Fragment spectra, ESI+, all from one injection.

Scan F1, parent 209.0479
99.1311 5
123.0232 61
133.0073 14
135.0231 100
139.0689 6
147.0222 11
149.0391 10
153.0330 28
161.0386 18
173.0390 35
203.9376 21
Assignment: Likely calcium adduct ion: CaC9H13O3+. RT 190 s.

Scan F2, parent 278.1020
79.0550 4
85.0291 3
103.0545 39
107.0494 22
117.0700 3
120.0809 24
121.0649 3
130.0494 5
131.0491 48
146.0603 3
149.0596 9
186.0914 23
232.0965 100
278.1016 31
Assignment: Likely formula C14H15NO5 ([M+H]+, ion C14H16NO5+). RT 190 s.
Fragment ions: 103.0545 C8H7+; 107.0494 C7H7O+; 120.0809 C8H10N+; 130.0494 C5H8NO3+; 131.0491 C9H7O+; 149.0596 C9H9O2+; 186.0914 C12H12NO+; 232.0965 C13H14NO3+; 278.1016 precursor
Possible structures (probability): O=C(O)C1CCC(=O)N1C(Cc1ccccc1)C(=O)O as [M+H]+ (in silico), p=0.17; 2-[[(1R)-1-carboxy-2-phenylethyl]amino]pentanedioic acid, O=C(O)CCC(NC(Cc1ccccc1)C(=O)O)C(=O)O as [M+H-H2O]+, p=0.07; O=C(O)C1CC(=O)N(C(Cc2ccccc2)C(=O)O)C1 as [M+H]+, p=0.05; CC(=CC(=O)O)C(=O)NC(Cc1ccccc1)C(=O)O as [M+H]+, p=0.04; none of these, p=0.67

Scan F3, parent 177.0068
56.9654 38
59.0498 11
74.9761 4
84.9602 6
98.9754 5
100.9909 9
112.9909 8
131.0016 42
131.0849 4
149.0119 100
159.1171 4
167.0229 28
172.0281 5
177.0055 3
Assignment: Likely calcium adduct ion: CaC4H9O5+. RT 190 s.

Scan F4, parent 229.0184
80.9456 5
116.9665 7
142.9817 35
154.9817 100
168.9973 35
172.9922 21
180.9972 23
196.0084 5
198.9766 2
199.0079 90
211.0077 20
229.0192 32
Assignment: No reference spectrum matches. No formula scored well. Neutral losses: H2O to 211.0077, CH2O to 199.0079, C2H4O2 to 168.9973. RT 191 s.

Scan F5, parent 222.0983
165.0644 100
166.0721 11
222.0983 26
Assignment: Tentatively Isosepiapterin, CCC(=O)C1=Nc2c([nH]c(N)nc2=O)NC1 (C9H11N5O2, [M+H]+). RT 193 s.
Fragment ions: 165.0644 C6H7N5O+•; 166.0721 C6H8N5O+; 222.0983 precursor
Possible structures (probability): Isosepiapterin, CCC(=O)C1=Nc2c([nH]c(N)nc2=O)NC1 as [M+H]+, p=0.54; Dihydrobiopterin, CC(O)C(O)C1=Nc2c([nH]c(N)nc2=O)NC1 as [M+H-H2O]+, p=0.03; none of these, p=0.43

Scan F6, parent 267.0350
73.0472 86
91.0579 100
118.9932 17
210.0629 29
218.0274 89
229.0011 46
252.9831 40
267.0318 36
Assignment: Reads as metal adduct ion. RT 194 s.

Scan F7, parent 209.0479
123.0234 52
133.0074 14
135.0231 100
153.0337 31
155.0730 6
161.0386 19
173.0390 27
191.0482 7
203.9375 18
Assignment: Likely calcium adduct ion: CaC9H13O3+. RT 195 s.

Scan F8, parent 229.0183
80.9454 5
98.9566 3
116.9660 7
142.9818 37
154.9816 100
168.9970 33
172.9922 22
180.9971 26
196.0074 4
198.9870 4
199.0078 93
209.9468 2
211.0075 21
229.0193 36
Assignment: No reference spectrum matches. No formula scored well. Neutral losses: H2O to 211.0075, CH2O to 199.0078, C2H4O2 to 168.9970. RT 197 s.

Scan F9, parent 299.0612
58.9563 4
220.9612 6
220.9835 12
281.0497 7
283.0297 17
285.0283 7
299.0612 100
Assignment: Reads as metal adduct ion. A better scan would help confirm this. RT 198 s.

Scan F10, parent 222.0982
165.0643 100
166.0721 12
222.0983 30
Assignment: Tentatively Isosepiapterin, CCC(=O)C1=Nc2c([nH]c(N)nc2=O)NC1 (C9H11N5O2, [M+H]+). Class: Pteridines and derivatives. RT 199 s.
Fragment ions: 165.0643 C6H7N5O+•; 166.0721 C6H8N5O+; 222.0983 precursor
Possible structures (probability): Isosepiapterin, CCC(=O)C1=Nc2c([nH]c(N)nc2=O)NC1 as [M+H]+, p=0.54; Dihydrobiopterin, CC(O)C(O)C1=Nc2c([nH]c(N)nc2=O)NC1 as [M+H-H2O]+, p=0.03; none of these, p=0.43

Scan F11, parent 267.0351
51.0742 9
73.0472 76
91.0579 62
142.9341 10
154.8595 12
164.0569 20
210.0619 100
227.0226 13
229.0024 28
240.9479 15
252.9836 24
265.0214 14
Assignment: Reads as metal adduct ion. A better scan would help confirm this. RT 200 s.

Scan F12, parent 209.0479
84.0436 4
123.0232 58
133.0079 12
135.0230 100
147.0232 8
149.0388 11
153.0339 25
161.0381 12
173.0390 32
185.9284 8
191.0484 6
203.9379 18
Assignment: Likely calcium adduct ion: CaC9H13O3+. RT 201 s.

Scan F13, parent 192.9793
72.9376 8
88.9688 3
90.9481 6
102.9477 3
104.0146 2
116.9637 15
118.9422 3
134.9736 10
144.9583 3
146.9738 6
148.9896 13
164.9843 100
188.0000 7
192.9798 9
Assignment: Reads as inorganic or metal-containing ion. RT 201 s.

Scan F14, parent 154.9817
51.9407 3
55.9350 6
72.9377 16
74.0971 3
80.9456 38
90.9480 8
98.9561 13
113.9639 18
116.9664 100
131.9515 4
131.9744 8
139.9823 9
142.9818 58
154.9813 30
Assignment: Reads as inorganic or metal-containing ion. RT 201 s.

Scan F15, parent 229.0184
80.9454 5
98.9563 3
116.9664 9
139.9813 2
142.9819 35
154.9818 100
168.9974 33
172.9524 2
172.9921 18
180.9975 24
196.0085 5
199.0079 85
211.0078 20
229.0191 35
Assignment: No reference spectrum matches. No formula scored well. Neutral losses: H2O to 211.0078, CH2O to 199.0079, C2H4O2 to 168.9974. RT 202 s.

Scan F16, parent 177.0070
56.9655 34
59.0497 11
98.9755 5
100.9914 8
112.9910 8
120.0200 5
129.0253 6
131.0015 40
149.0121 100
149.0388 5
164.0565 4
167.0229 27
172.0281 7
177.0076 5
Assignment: Likely calcium adduct ion: CaC4H9O5+. RT 202 s.

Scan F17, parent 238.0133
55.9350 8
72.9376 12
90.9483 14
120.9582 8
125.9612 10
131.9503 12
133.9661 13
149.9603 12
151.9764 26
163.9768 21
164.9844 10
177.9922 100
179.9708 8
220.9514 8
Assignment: Reads as inorganic or metal-containing ion. RT 204 s.

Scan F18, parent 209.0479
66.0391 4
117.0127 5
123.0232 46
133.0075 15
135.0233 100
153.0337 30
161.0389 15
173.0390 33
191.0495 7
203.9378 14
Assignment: Likely calcium adduct ion: CaC9H13O3+. RT 207 s.

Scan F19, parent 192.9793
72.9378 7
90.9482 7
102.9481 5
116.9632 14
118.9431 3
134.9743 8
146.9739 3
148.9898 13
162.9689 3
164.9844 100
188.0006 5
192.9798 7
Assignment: Reads as inorganic or metal-containing ion. RT 207 s.

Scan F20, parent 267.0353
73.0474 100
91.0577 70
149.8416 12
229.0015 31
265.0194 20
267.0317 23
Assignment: Reads as siloxane background ion. A better scan would help confirm this. RT 207 s.

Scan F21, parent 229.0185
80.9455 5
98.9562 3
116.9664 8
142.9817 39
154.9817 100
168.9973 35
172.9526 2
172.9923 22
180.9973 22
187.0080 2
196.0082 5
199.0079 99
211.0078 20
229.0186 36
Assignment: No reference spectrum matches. No formula scored well. Neutral losses: H2O to 211.0078, CH2O to 199.0079, C2H4O2 to 168.9973. RT 208 s.

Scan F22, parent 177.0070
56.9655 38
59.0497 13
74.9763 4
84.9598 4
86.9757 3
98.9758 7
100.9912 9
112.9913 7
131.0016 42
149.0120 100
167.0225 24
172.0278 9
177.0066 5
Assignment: Likely calcium adduct ion: CaC4H9O5+. RT 208 s.

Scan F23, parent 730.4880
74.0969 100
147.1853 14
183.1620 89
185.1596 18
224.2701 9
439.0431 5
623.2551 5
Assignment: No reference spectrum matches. Tentative formulas, best first: C42H68NO9+ 0.37. Small ions: 74.0969 C4H12N+. RT 208 s.

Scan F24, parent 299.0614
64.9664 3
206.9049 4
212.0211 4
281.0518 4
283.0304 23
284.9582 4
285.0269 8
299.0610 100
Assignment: Reads as metal adduct ion. A better scan would help confirm this. RT 209 s.

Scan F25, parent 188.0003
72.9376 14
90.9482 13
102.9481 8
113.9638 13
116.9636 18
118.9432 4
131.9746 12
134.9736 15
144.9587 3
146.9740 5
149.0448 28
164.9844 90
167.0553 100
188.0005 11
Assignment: Reads as inorganic or metal-containing ion. RT 209 s.

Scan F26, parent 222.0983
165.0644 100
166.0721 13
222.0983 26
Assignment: Tentatively Isosepiapterin, CCC(=O)C1=Nc2c([nH]c(N)nc2=O)NC1 (C9H11N5O2, [M+H]+). Class: Pteridines and derivatives. RT 210 s.
Fragment ions: 165.0644 C6H7N5O+•; 166.0721 C6H8N5O+; 222.0983 precursor
Possible structures (probability): Isosepiapterin, CCC(=O)C1=Nc2c([nH]c(N)nc2=O)NC1 as [M+H]+, p=0.54; Dihydrobiopterin, CC(O)C(O)C1=Nc2c([nH]c(N)nc2=O)NC1 as [M+H-H2O]+, p=0.03; none of these, p=0.43

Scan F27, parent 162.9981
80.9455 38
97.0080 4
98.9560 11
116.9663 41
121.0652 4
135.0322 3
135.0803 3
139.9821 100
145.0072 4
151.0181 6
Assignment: Reads as inorganic or metal-containing ion. RT 211 s.

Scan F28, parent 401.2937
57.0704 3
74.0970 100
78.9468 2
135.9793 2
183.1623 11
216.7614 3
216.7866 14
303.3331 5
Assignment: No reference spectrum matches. Tentative formulas, best first: C28H37N2+ 0.10. Small ions: 74.0970 C4H12N+. RT 211 s.

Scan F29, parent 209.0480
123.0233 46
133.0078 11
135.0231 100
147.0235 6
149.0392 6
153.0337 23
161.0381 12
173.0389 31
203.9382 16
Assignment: Likely calcium adduct ion: CaC9H13O3+. RT 212 s.

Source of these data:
Sample origin: Synechococcus elongatus
MS platform: Q Exactive HF
Preparation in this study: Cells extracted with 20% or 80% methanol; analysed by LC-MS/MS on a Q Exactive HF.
Extract: 80% methanol
Genotype: cutA knockout
Strain: PCC 7942
Data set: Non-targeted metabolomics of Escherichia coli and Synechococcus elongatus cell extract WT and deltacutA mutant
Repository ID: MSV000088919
